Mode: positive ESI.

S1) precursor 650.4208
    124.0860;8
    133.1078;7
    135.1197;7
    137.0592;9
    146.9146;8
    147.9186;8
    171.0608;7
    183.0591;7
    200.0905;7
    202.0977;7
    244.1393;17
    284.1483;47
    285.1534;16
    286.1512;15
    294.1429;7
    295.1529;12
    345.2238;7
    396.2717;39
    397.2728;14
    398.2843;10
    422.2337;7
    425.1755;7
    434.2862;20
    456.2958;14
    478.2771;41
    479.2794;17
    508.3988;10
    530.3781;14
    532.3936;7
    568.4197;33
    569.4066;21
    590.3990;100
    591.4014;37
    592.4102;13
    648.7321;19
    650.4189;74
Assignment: Ion C34H61NNaO9+, likely [M+Na]+ of C34H61NO9; structure open. A better scan would help confirm this. (p = 0.74). Retention time: 542 s.
Peak formulas, by exact mass: 398.2843 C20H41NNaO5+ | 422.2337 C17H37NNaO9+ | 425.1755 C19H30NaO9+ | 478.2771 C24H41NNaO7+ (C10H20O2 lost) | 532.3936 C30H55NNaO5+ (C4H6O4 lost) | 590.3990 C32H57NNaO7+ (C2H4O2 lost) | 650.4189 precursor

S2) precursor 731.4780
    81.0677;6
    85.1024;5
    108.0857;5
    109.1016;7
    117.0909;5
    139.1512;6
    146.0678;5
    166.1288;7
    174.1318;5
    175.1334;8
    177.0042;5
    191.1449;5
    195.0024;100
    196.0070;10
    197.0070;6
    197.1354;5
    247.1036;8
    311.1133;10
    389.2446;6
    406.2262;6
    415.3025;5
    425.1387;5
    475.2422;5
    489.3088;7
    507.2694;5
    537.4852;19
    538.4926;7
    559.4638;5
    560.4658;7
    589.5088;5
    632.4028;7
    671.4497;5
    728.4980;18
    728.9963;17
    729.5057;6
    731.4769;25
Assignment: Tentative composition C37H73NaO10P+. Retention time: 545 s.
Peak formulas, by exact mass: 85.1024 C6H13+ | 109.1016 C8H13+ | 117.0909 C6H13O2+ | 175.1334 C9H19O3+ | 177.0042 C5H5O7+ | 191.1449 C13H19O+ | 195.0024 C3H9NaO6P+ | 475.2422 C21H41NaO8P+ | 731.4769 precursor

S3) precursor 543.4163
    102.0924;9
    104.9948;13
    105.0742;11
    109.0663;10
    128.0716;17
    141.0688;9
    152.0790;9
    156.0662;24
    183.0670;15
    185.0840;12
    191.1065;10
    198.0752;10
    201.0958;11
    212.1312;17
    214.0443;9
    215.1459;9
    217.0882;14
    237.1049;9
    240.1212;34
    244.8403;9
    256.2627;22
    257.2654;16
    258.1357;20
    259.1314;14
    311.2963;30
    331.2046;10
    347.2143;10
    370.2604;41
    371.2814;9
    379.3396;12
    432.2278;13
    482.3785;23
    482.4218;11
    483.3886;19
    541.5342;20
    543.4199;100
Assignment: Tentative formulas, best first: C33H55N2O4+ (86% of fragment height). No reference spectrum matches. Retention time: 546 s.

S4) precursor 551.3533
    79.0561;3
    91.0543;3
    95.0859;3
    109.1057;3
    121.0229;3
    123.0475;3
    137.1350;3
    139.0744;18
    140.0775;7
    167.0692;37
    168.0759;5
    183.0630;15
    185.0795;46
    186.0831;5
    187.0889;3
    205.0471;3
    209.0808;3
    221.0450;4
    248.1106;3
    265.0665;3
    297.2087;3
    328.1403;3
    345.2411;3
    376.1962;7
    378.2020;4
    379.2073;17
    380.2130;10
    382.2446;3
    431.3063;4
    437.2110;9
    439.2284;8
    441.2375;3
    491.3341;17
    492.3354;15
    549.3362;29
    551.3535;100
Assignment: Ion C29H52NaO8+, likely [M+Na]+ of C29H52O8; structure open. (p = 0.81). Retention time: 546 s.
Peak formulas, by exact mass: 79.0561 C6H7+ | 91.0543 C7H7+ | 95.0859 C7H11+ | 183.0630 C7H12NaO4+ | 205.0471 C9H10NaO4+ | 221.0450 C11H9O5+ | 297.2087 C17H29O4+ | 345.2411 C20H34NaO3+ | 379.2073 C19H32NaO6+ (C10H20O2 lost) | 437.2110 C21H34NaO8+ (C8H18 lost) | 439.2284 C21H36NaO8+ (C8H16 lost) | 491.3341 C27H48NaO6+ (C2H4O2 lost) | 551.3535 precursor

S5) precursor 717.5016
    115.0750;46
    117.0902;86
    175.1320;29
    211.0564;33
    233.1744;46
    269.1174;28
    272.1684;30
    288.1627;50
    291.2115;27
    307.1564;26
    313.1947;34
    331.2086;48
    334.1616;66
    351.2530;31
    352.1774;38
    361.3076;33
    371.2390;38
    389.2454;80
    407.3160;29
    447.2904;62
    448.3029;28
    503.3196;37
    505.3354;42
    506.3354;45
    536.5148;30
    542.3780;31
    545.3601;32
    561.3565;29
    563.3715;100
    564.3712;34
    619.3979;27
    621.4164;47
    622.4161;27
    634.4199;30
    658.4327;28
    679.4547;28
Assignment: Tentative composition C39H74O9P+. A better scan would help confirm this. (p = 0.69). Retention time: 549 s.
Chance of each structure for C39H73O9P [M+H]+: CCCCCCC=CCCCCCCCCCC(=O)OC(COC(=O)CCCCCCCC=CCCCCCC)COP(=O)(O)OCCO, p=0.13 | Phosphatidyl ethanol, CCCCCCC=CCCCCCCCC(=O)OC(COC(=O)CCCCCCCC=CCCCCCCCC)COP(=O)(O)OCCO, p=0.08 | not listed, p=0.79
Peak formulas, by exact mass: 115.0750 C6H11O2+ | 117.0902 C6H13O2+ | 175.1320 C9H19O3+ | 233.1744 C12H25O4+ | 307.1564 C17H23O5+ | 351.2530 C21H35O4+ | 361.3076 C24H41O2+ | 407.3160 C25H43O4+ | 545.3601 C29H54O7P+ (C10H20O2 lost) | 561.3565 C29H54O8P+ (C10H20O lost) | 563.3715 C29H56O8P+ (C10H18O lost) | 619.3979 C32H60O9P+ (C7H14 lost) | 621.4164 C32H62O9P+ (C7H12 lost)

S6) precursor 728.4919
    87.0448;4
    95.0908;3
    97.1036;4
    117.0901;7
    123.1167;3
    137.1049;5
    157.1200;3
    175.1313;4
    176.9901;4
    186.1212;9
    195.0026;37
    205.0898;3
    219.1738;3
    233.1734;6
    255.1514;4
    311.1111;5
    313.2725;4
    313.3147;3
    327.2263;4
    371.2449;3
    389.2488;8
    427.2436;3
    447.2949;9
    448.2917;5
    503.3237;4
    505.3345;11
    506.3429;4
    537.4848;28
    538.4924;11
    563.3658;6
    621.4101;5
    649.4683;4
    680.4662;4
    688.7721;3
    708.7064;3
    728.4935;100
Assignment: Small ions: 87.0448 C4H7O2+. No confident formula. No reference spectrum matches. Retention time: 550 s.

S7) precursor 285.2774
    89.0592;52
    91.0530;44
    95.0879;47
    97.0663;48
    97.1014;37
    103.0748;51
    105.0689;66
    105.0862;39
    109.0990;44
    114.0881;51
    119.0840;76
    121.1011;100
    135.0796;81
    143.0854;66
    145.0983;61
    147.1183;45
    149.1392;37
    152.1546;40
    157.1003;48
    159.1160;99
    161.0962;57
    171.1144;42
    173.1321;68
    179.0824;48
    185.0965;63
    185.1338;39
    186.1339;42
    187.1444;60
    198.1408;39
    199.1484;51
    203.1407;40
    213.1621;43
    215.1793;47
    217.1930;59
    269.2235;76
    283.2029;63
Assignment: Tentative composition C18H37O2+. A better scan would help confirm this. Much of the strong signal is not assigned to this ion. Retention time: 556 s.

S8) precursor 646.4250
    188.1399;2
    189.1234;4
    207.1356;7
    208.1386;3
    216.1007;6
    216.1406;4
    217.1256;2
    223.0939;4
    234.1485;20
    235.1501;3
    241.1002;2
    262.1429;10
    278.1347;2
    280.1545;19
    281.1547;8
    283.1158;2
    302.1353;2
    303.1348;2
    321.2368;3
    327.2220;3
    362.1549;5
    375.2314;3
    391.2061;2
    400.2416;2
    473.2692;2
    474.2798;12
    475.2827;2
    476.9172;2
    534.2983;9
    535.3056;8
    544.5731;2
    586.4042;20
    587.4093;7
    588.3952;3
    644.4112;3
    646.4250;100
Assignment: Tentative composition C35H61NNaO8+. A better scan would help confirm this. (p = 0.65). Retention time: 557 s.
Peak formulas, by exact mass: 188.1399 C11H19NNa+ | 189.1234 C11H18NaO+ | 216.1406 C14H18NO+ | 223.0939 C10H16NaO4+ | 278.1347 C13H21NNaO4+ | 321.2368 C18H34NaO3+ | 362.1549 C17H25NNaO6+ | 375.2314 C17H36NaO7+ | 391.2061 C20H32NaO6+ | 474.2798 C25H41NNaO6+ (C10H20O2 lost) | 534.2983 C27H45NNaO8+ (C8H16 lost) | 586.4042 C33H57NNaO6+ (C2H4O2 lost) | 646.4250 precursor

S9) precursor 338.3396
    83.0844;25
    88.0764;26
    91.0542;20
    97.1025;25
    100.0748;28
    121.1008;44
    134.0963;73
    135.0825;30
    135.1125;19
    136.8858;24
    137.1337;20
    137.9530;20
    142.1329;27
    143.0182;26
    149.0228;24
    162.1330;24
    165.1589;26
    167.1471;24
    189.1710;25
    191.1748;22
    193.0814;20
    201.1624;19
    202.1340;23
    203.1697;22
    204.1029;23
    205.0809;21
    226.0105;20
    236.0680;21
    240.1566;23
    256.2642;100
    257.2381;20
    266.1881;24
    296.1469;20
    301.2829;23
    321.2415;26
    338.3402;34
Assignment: Composition C22H44NO+; not identified further. A better scan would help confirm this. Retention time: 560 s.

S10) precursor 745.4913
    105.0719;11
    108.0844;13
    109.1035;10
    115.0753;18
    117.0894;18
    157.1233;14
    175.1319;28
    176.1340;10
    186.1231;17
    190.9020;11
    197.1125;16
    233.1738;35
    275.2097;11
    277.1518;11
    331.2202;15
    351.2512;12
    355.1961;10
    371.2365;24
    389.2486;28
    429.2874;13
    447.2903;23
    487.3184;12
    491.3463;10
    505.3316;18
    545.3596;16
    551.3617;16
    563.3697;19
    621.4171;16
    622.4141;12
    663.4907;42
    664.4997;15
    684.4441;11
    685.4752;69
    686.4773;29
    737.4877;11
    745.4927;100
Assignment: Tentative composition C38H75NaO10P+. Retention time: 561 s.
Peak formulas, by exact mass: 115.0753 C6H11O2+ | 117.0894 C6H13O2+ | 157.1233 C9H17O2+ | 175.1319 C9H19O3+ | 233.1738 C12H25O4+ | 277.1518 C11H27NaO4P+ | 685.4752 C36H71NaO8P+ (C2H4O2 lost) | 745.4927 precursor

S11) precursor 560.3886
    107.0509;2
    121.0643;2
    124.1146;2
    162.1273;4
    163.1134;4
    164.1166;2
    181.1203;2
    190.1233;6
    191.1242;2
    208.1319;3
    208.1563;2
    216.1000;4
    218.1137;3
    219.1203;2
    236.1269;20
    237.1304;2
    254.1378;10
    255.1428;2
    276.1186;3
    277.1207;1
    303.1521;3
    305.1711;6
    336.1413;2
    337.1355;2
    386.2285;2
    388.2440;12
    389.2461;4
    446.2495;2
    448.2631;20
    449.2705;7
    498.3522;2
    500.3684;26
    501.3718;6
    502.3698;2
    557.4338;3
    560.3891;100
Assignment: Ion C31H55NNaO6+, likely [M+Na]+ of C31H55NO6; structure open. (p = 0.82). Retention time: 564 s.
Peak formulas, by exact mass: 107.0509 C7H7O+ | 163.1134 C11H15O+ | 190.1233 C12H16NO+ | 208.1563 C9H22NO4+ | 218.1137 C11H17NNaO2+ | 219.1203 C10H19O5+ | 276.1186 C13H19NNaO4+ | 305.1711 C16H26NaO4+ | 336.1413 C15H23NNaO6+ | 386.2285 C21H33NNaO4+ (C10H22O2 lost) | 388.2440 C21H35NNaO4+ (C10H20O2 lost) | 446.2495 C23H37NNaO6+ (C8H18 lost) | 448.2631 C23H39NNaO6+ (C8H16 lost) | 498.3522 C29H49NNaO4+ (C2H6O2 lost) | 500.3684 C29H51NNaO4+ (C2H4O2 lost) | 560.3891 precursor

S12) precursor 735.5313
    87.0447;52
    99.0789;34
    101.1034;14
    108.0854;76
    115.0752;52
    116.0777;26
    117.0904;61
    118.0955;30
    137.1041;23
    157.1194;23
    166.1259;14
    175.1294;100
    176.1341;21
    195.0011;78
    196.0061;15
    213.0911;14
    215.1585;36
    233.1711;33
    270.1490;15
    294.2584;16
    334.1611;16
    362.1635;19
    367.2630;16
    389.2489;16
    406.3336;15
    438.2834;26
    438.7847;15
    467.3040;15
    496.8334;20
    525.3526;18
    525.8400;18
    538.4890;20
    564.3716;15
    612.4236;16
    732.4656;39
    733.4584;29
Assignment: Small ions: 87.0447 C4H7O2+. No confident formula. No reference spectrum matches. Retention time: 565 s.

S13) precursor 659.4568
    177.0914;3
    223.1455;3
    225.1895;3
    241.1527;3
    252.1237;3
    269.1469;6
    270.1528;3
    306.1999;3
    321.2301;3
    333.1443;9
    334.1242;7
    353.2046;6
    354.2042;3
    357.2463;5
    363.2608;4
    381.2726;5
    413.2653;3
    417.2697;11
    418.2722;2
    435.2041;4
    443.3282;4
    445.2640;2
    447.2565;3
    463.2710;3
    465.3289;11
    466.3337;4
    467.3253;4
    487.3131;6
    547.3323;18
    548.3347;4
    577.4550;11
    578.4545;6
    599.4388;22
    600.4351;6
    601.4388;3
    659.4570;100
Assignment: Ion C36H64N2NaO7+, likely [M+Na]+ of C36H64N2O7; structure open. A better scan would help confirm this. (p = 0.82). Retention time: 565 s.
Peak formulas, by exact mass: 177.0914 C11H13O2+ | 270.1528 C10H24NO7+ | 445.2640 C23H38N2NaO5+ | 467.3253 C27H44N2NaO3+ (C9H20O4 lost) | 487.3131 C26H44N2NaO5+ (C10H20O2 lost) | 547.3323 C28H48N2NaO7+ (C8H16 lost) | 599.4388 C34H60N2NaO5+ (C2H4O2 lost) | 659.4570 precursor

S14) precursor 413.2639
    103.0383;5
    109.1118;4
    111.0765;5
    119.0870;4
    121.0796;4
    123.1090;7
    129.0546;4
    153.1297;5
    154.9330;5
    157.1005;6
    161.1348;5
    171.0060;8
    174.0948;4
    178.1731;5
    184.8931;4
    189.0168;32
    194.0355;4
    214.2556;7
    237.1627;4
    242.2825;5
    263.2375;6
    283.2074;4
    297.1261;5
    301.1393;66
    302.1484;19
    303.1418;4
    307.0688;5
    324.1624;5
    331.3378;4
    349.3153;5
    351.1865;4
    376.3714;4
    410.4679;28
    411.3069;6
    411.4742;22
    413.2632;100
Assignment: [M+Na]+ of C24H38O4; a weak lead is Dioctyl Phthalate, CCCCCCCCOC(=O)c1ccccc1C(=O)OCCCCCCCC or something close to it. (p = 0.55). Retention time: 566 s.
Chance of each structure for C24H38O4 [M+Na]+: Dioctyl Phthalate, CCCCCCCCOC(=O)c1ccccc1C(=O)OCCCCCCCC, p=0.34 | Diisooctyl phthalate, CC(C)CCCCCOC(=O)c1ccccc1C(=O)OCCCCCC(C)C, p=0.11 | CCCCCCC(C)OC(=O)c1ccccc1C(=O)OC(C)CCCCCC, p=0.05 | 2-O-(2-ethylhexyl) 1-O-octyl benzene-1,2-dicarboxylate, CCCCCCCCOC(=O)c1ccccc1C(=O)OCC(CC)CCCC, p=0.03 | not listed, p=0.47
Peak formulas, by exact mass: 103.0383 C4H7O3+ | 111.0765 C5H12NaO+ | 119.0870 C9H11+ | 129.0546 C6H9O3+ | 283.2074 C20H27O+ (C4H11NaO3 lost) | 301.1393 C16H22NaO4+ (C8H16 lost) | 413.2632 precursor

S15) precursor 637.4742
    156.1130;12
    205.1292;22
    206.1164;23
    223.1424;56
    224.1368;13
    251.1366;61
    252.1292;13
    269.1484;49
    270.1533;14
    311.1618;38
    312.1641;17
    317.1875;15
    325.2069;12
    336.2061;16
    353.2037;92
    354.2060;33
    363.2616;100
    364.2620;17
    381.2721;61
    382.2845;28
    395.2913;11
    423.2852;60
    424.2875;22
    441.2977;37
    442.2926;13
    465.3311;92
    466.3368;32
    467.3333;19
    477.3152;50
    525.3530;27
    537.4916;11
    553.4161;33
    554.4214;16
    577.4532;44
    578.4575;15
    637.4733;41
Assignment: Tentative composition C36H65N2O7+. Another ion of the same compound would help confirm this. (p = 0.59). Retention time: 566 s.
Peak formulas, by exact mass: 206.1164 C12H16NO2+ | 223.1424 C12H19N2O2+ | 269.1484 C13H21N2O4+ | 353.2037 C18H29N2O5+ | 395.2913 C22H39N2O4+ | 423.2852 C23H39N2O5+ | 441.2977 C23H41N2O6+ (C13H24O lost) | 465.3311 C26H45N2O5+ (C10H20O2 lost) | 525.3530 C28H49N2O7+ (C8H16 lost) | 537.4916 C34H65O4+ (C2N2O3 lost) | 577.4532 C34H61N2O5+ (C2H4O2 lost) | 637.4733 precursor

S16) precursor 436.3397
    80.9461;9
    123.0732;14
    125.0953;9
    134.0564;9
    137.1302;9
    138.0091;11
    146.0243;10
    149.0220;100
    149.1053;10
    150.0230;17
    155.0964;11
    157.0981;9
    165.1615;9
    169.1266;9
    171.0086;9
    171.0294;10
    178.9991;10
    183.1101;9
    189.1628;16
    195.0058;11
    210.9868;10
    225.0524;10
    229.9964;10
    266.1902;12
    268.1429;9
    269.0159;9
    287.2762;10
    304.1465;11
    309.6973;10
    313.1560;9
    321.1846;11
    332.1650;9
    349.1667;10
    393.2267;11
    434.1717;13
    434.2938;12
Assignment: Tentative composition C26H46NO4+. A better scan would help confirm this. Retention time: 569 s.

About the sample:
Source given for the study: environmental samples
Instrument: maXis
Preparation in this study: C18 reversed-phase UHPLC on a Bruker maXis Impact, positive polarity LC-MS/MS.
Setting: cave
Material: bacterial isolate
Study: Cave Bacteria Metabolic Profiling
